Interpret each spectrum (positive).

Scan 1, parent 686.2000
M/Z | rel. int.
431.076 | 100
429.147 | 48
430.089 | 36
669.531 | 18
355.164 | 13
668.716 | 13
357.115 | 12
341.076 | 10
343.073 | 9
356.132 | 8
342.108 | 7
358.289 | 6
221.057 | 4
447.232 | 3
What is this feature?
Likely siloxane background ion. A better scan would help confirm this. Retention 21.9 min.

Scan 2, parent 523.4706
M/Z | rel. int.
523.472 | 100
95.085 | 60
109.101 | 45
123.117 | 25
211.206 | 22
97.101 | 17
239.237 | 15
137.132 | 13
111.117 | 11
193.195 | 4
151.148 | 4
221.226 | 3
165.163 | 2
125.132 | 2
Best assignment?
Best ion formula, uncertain: C33H63O4+. Retention 21.9 min.
Peak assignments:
m/z 95.085 C7H11+
m/z 97.101 C7H13+
m/z 109.101 C8H13+
m/z 111.117 C8H15+
m/z 123.117 C9H15+
m/z 137.132 C10H17+
m/z 151.148 C11H19+
m/z 193.195 C14H25+
m/z 211.206 C14H27O+
m/z 221.226 C16H29+
m/z 239.237 C16H31O+
m/z 523.472 C33H63O4+ precursor

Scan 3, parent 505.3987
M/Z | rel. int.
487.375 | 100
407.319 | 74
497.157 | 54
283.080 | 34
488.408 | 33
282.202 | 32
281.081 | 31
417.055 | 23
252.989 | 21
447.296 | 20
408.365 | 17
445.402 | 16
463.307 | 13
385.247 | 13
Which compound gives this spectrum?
Best ion formula, uncertain: C30H53N2O4+. A better scan would help confirm this. Much of the strong signal is not assigned to this ion. Retention 22.2 min.

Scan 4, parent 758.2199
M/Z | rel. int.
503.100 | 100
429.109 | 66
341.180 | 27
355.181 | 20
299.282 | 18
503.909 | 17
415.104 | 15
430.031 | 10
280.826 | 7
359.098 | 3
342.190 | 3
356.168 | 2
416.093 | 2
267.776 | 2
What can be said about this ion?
Likely siloxane background ion. A better scan would help confirm this. Retention 22.7 min.

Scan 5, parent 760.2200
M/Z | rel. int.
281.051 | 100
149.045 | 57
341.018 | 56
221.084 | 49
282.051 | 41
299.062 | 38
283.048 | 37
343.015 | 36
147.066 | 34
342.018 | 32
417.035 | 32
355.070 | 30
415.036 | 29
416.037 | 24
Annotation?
By mass alone: 149.045 C5H9O5+, 147.066 C6H11O4+. No formula scored well. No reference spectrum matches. Retention 22.7 min.

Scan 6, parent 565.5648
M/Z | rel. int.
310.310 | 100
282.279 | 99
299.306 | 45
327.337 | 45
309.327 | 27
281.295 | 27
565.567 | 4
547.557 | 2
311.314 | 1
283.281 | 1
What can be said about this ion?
[M+H]+ of C36H72N2O2; probably N-[2-(hexadecanoylamino)ethyl]octadecanamide, CCCCCCCCCCCCCCCCCC(=O)NCCNC(=O)CCCCCCCCCCCCCCC or a near isomer. Likely class: Fatty Acyls. Retention 22.8 min.
Structure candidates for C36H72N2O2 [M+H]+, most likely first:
N-[2-(hexadecanoylamino)ethyl]octadecanamide, CCCCCCCCCCCCCCCCCC(=O)NCCNC(=O)CCCCCCCCCCCCCCC 0.73
other 0.27
Peak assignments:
m/z 281.295 C18H37N2+
m/z 282.279 C18H36NO+
m/z 299.306 C18H39N2O+
m/z 309.327 C20H41N2+
m/z 310.310 C20H40NO+
m/z 327.337 C20H43N2O+
m/z 565.567 C36H73N2O2+ precursor

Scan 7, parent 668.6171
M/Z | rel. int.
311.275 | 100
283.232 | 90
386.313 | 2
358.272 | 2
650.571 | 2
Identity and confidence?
Best ion formula, uncertain: C41H82NO5+. Retention 22.8 min.

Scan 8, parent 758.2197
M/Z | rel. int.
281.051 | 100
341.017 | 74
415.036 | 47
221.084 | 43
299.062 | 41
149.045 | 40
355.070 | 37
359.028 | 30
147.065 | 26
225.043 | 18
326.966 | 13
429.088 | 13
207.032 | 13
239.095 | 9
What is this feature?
By mass alone: 149.045 C5H9O5+, 147.065 C6H11O4+. No formula scored well. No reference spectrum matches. Retention 22.8 min.

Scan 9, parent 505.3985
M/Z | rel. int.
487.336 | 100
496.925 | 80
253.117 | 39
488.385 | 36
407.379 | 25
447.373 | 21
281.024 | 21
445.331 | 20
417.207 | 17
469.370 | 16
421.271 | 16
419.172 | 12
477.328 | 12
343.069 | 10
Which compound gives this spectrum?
Best ion formula, uncertain: C30H53N2O4+. A better scan would help confirm this. Retention 22.9 min.

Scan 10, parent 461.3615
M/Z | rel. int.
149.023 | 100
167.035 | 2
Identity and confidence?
Tentatively 1-O-decyl 2-O-(9-methyldecyl) benzene-1,2-dicarboxylate, CCCCCCCCCCOC(=O)c1ccccc1C(=O)OCCCCCCCCC(C)C or a related isomer (C29H48O4, [M+H]+). Likely class: Benzene and substituted derivatives. Retention 22.9 min.
Structure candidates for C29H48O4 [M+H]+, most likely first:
1-O-decyl 2-O-undecyl benzene-1,2-dicarboxylate, CCCCCCCCCCCOC(=O)c1ccccc1C(=O)OCCCCCCCCCC 0.25
CCCCCCCCCCCCCCOC(=O)c1ccccc1C(=O)OC(C(C)C)C(C)C 0.04
2-O-heptan-2-yl 1-O-tetradecyl benzene-1,2-dicarboxylate, CCCCCCCCCCCCCCOC(=O)c1ccccc1C(=O)OC(C)CCCCC 0.03
1-O-decyl 2-O-(9-methyldecyl) benzene-1,2-dicarboxylate, CCCCCCCCCCOC(=O)c1ccccc1C(=O)OCCCCCCCCC(C)C 0.03
other 0.65
Peak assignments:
m/z 149.023 C8H5O3+

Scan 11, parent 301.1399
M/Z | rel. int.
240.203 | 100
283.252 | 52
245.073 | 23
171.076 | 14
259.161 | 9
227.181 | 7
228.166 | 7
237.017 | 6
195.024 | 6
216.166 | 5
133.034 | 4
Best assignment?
The ion is C16H22NaO4+. Another ion of the same compound would help confirm this. Retention 23.1 min.

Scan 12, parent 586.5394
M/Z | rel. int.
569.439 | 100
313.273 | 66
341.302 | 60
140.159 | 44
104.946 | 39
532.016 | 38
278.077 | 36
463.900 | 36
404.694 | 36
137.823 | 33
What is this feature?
Best ion formula, uncertain: C35H72NO5+. Retention 23.2 min.

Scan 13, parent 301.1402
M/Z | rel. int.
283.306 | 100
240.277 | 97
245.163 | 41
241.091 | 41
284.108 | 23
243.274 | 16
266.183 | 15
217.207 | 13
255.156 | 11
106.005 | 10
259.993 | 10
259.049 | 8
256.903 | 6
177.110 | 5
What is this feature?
The ion is C16H22NaO4+. Another ion of the same compound would help confirm this. Retention 23.3 min.

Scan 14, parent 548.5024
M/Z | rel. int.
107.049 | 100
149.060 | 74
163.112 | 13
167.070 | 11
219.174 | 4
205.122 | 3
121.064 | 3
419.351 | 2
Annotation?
[M+NH4]+ of C35H62O3; probably Irganox 1076, CCCCCCCCCCCCCCCCCCOC(=O)CCc1cc(C(C)(C)C)c(O)c(C(C)(C)C)c1 or a near isomer. Likely class: Fatty Acyls. Retention 23.3 min.
Structure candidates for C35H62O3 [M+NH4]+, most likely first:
Irganox 1076, CCCCCCCCCCCCCCCCCCOC(=O)CCc1cc(C(C)(C)C)c(O)c(C(C)(C)C)c1 0.82
other 0.18
Peak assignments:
m/z 107.049 C7H7O+
m/z 149.060 C9H9O2+
m/z 163.112 C11H15O+
m/z 167.070 C9H11O3+
m/z 219.174 C15H23O+

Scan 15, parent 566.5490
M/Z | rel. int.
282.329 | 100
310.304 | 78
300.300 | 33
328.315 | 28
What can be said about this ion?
Best ion formula, uncertain: C36H72NO3+. Retention 23.4 min.

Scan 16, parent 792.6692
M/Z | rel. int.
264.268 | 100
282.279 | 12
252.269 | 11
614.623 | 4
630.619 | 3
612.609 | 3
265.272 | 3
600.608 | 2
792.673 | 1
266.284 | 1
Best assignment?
Likely the lipid HexCer 42:2;O2 (C48H91NO8, [M+H-H2O]+). Retention 23.4 min.
Peak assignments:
m/z 252.269 C17H34N+
m/z 264.268 C18H34N+
m/z 282.279 C18H36NO+
m/z 614.623 C42H80NO+
m/z 792.673 C48H90NO7+ precursor

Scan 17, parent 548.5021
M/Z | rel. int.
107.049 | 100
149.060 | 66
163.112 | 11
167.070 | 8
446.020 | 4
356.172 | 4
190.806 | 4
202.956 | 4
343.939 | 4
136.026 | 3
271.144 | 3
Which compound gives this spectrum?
[M+NH4]+ of C35H62O3; probably Irganox 1076, CCCCCCCCCCCCCCCCCCOC(=O)CCc1cc(C(C)(C)C)c(O)c(C(C)(C)C)c1 or a near isomer. Likely class: Fatty Acyls. Retention 23.4 min.
Structure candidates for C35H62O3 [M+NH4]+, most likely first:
Irganox 1076, CCCCCCCCCCCCCCCCCCOC(=O)CCc1cc(C(C)(C)C)c(O)c(C(C)(C)C)c1 0.80
other 0.20
Peak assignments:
m/z 107.049 C7H7O+
m/z 149.060 C9H9O2+
m/z 163.112 C11H15O+
m/z 167.070 C9H11O3+

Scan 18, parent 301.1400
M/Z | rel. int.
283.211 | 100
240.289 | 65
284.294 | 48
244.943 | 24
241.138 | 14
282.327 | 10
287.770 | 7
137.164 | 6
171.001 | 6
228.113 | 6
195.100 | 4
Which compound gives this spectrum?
Best ion formula, uncertain: C16H22NaO4+. A better scan would help confirm this. Retention 23.5 min.

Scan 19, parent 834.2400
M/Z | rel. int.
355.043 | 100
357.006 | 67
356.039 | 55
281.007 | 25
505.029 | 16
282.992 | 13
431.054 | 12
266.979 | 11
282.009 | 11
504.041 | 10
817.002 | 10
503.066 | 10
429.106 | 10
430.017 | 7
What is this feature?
Likely siloxane background ion. A better scan would help confirm this. Retention 23.5 min.

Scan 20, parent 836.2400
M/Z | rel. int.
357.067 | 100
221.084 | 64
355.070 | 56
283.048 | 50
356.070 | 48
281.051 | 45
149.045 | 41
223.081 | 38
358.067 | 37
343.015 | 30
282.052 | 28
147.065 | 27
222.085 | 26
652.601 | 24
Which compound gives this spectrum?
By mass alone: 149.045 C5H9O5+, 147.065 C6H11O4+. No formula scored well. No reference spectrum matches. Retention 23.5 min.

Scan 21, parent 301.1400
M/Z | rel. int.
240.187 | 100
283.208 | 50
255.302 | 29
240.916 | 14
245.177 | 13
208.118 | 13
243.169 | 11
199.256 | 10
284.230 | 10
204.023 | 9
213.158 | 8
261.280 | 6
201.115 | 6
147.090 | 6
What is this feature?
Best ion formula, uncertain: C16H22NaO4+. A better scan would help confirm this. Retention 23.6 min.

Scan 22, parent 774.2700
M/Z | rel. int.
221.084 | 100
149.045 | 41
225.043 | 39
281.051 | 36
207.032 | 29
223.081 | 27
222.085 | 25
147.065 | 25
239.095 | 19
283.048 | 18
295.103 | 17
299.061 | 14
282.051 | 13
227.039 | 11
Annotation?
By mass alone: 149.045 C5H9O5+, 147.065 C6H11O4+. No formula scored well. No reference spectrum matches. Retention 23.8 min.

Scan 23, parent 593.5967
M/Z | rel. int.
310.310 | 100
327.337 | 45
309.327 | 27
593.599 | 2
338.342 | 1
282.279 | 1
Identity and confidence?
[M+H]+ of C38H76N2O2; probably CCCCCCCCCCCCCCCCCC(=O)NCCNC(=O)CCCCCCCCCCCCCCCCC or a near isomer. Likely class: Fatty Acyls. Retention 23.9 min.
Structure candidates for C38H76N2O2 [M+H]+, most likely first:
CCCCCCCCCCCCCCCCCC(=O)NCCNC(=O)CCCCCCCCCCCCCCCCC 0.75
other 0.25
Peak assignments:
m/z 309.327 C20H41N2+
m/z 310.310 C20H40NO+
m/z 327.337 C20H43N2O+
m/z 593.599 C38H77N2O2+ precursor

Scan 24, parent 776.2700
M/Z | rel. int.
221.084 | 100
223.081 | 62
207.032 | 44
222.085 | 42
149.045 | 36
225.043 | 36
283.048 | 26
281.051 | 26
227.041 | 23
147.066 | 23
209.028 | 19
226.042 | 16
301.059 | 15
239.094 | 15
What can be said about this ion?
Likely siloxane background ion. Retention 23.9 min.

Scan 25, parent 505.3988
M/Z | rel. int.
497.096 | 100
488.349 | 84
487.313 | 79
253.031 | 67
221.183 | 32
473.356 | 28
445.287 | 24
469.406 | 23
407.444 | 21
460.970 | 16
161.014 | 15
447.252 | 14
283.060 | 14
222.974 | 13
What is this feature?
Best ion formula, uncertain: C30H53N2O4+. A better scan would help confirm this. Retention 23.9 min.

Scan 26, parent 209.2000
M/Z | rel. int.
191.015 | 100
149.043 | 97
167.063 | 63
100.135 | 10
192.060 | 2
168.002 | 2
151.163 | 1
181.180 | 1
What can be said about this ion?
Best ion formula, uncertain: C13H25N2+. A better scan would help confirm this. Much of the strong signal is not assigned to this ion. Retention 24.0 min.

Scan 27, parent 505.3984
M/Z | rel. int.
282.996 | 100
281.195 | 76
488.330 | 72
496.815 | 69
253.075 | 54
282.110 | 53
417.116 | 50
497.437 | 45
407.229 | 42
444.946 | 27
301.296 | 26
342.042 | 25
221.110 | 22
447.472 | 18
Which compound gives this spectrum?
Best ion formula, uncertain: C30H53N2O4+. A better scan would help confirm this. Much of the strong signal is not assigned to this ion. Retention 24.1 min.

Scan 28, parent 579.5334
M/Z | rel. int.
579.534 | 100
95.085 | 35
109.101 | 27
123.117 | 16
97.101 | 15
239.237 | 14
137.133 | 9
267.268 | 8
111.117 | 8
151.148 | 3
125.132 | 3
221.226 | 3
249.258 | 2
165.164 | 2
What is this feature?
Best ion formula, uncertain: C37H71O4+. Retention 24.1 min.
Peak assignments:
m/z 95.085 C7H11+
m/z 97.101 C7H13+
m/z 109.101 C8H13+
m/z 111.117 C8H15+
m/z 123.117 C9H15+
m/z 125.132 C9H17+
m/z 137.133 C10H17+
m/z 151.148 C11H19+
m/z 165.164 C12H21+
m/z 221.226 C16H29+
m/z 239.237 C16H31O+
m/z 249.258 C18H33+
m/z 267.268 C18H35O+
m/z 579.534 C37H71O4+ precursor

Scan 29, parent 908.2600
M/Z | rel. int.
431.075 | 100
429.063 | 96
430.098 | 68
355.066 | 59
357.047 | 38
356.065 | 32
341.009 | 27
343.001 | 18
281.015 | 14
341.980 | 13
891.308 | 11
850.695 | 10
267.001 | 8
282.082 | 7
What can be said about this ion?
Likely siloxane background ion. A better scan would help confirm this. Retention 24.1 min.

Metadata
Mass spectrometer: LTQ Velos ETD
Study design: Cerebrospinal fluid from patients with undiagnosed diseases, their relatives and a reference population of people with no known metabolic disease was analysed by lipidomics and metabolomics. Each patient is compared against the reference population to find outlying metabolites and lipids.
Method: LC-MS/MS lipidomics, positive mode
Run type: pooled QC
Project: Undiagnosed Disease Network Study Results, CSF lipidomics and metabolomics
